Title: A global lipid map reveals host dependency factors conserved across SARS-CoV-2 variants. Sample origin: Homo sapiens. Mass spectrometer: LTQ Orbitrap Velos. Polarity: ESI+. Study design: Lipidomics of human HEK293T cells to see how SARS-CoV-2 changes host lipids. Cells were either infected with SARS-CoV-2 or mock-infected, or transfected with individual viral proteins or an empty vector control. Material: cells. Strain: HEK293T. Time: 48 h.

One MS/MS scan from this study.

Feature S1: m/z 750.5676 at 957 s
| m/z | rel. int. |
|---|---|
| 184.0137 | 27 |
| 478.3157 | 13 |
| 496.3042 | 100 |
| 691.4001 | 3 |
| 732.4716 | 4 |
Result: Ion formula probably C40H81NO9P+. This scan alone may not settle the call.
